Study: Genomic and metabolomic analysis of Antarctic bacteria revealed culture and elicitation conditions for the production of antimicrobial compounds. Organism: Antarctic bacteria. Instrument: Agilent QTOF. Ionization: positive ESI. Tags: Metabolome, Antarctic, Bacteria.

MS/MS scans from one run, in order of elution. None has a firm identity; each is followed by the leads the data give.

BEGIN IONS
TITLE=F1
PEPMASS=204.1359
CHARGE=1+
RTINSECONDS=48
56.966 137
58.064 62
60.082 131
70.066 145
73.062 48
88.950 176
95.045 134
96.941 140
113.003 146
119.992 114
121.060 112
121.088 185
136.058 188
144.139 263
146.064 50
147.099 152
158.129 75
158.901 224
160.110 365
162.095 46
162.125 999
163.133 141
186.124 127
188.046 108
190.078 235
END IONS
Precursor loses C2H2O to 162.125. Low-mass fragments fit 70.066 C4H8N+, 60.082 C3H10N+, 58.064 C3H8N+.

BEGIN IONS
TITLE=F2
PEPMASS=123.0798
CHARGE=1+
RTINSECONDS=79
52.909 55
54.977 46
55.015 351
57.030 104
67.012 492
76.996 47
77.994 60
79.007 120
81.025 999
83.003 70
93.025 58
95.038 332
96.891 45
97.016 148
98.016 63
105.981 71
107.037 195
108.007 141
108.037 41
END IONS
Best ion formula, uncertain: C8H11O+.

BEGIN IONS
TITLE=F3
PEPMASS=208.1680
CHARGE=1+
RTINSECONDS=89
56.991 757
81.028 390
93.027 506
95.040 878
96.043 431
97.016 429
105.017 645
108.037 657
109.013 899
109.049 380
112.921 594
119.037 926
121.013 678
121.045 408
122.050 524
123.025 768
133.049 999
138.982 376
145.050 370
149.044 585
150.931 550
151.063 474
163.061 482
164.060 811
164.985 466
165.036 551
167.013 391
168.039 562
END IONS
Best ion formula, uncertain: C13H22NO+. This scan alone may not settle the call. Some main peaks are unassigned, so the spectrum may be mixed.

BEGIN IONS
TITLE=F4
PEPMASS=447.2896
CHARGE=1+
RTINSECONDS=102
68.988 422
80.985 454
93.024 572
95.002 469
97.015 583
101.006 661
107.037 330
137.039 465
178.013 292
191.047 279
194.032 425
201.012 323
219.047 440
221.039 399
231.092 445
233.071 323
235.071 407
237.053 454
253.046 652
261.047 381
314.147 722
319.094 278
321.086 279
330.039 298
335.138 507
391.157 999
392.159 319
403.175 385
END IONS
Composition C21H44NaO8+; not identified further. Another ion of the same compound would help confirm this.

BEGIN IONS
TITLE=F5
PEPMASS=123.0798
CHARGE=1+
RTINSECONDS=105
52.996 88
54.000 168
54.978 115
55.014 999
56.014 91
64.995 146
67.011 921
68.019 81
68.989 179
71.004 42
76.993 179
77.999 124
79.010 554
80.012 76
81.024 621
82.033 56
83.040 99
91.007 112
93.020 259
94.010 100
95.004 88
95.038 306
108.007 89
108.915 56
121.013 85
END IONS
Best ion formula, uncertain: C8H11O+. This scan alone may not settle the call. Some main peaks are unassigned, so the spectrum may be mixed.

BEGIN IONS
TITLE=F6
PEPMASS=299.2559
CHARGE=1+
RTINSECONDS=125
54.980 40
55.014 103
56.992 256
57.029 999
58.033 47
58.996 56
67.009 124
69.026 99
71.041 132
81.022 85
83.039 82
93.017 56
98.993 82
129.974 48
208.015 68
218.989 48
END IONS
Best ion formula, uncertain: C18H35O3+. Some main peaks are unassigned, so the spectrum may be mixed.

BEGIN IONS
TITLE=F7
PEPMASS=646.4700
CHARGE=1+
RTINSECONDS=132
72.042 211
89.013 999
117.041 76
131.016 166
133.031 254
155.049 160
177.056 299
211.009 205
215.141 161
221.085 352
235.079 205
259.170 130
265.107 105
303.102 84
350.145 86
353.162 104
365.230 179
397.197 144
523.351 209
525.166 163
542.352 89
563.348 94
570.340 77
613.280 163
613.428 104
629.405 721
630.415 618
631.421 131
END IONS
Best ion formula, uncertain: C31H68NO12+. This scan alone may not settle the call.

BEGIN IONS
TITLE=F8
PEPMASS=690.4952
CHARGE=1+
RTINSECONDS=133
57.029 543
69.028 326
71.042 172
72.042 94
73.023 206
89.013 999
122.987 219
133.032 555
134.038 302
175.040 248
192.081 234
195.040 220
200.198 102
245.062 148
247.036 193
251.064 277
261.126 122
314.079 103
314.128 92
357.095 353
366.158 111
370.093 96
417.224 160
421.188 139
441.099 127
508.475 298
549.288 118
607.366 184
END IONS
Best ion formula, uncertain: C33H72NO13+. This scan alone may not settle the call. Some main peaks are unassigned, so the spectrum may be mixed.

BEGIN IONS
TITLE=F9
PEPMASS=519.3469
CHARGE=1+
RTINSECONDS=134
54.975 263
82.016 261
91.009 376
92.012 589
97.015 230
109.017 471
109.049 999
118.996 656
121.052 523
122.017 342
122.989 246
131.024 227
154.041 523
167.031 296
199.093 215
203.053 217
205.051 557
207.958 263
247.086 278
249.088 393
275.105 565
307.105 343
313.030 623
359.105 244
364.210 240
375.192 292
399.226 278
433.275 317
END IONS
Composition C25H52NaO9+; not identified further. Another ion of the same compound would help confirm this.

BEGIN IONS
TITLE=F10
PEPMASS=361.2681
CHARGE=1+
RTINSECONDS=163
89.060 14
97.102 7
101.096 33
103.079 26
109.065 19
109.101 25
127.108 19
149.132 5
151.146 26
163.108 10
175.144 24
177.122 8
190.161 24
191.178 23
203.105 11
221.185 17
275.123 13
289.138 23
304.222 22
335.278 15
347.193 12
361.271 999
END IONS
Low-mass fragments fit 109.101 C8H13+, 97.102 C7H13+, 89.060 C4H9O2+. Possible markers: 89.060 (polyethylene glycol unit).

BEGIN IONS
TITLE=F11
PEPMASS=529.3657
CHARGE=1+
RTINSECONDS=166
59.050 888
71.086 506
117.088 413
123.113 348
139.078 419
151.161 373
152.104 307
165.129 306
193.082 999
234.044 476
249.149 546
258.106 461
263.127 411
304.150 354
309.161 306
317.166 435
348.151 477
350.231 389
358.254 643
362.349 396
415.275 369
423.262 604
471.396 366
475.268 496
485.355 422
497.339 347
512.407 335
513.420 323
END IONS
Precursor loses CH4O to 497.339. Low-mass fragments fit 71.086 C5H11+, 59.050 C3H7O+.

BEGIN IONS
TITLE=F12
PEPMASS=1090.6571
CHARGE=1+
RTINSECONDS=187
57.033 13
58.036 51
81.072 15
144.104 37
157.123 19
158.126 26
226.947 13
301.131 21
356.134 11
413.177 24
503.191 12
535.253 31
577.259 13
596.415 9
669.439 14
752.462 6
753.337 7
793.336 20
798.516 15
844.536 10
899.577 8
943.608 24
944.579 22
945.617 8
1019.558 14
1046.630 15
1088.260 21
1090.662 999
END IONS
Low-mass fragments fit 157.123 C9H17O2+, 57.033 C3H5O+.

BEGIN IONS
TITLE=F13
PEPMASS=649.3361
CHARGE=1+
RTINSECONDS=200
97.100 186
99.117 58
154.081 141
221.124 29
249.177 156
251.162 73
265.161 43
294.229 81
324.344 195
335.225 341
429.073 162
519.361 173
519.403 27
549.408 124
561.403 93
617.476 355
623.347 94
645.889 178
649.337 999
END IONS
Low-mass fragments fit 99.117 C7H15+, 97.100 C7H13+.

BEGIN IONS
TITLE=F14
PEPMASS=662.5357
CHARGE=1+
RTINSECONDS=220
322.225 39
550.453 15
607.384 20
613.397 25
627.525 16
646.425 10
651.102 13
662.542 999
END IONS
Best ion formula, uncertain: C39H74NaO6+. The selected precursor is its M+1 isotope peak.

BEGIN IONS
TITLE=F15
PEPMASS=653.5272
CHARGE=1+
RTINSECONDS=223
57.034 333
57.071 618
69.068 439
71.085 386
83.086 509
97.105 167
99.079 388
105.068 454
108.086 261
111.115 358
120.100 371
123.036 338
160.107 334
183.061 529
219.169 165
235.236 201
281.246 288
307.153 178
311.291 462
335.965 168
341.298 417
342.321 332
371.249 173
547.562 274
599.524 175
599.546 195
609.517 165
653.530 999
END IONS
Low-mass fragments fit 111.115 C8H15+, 83.086 C6H11+, 71.085 C5H11+, 57.071 C4H9+, 57.034 C3H5O+.
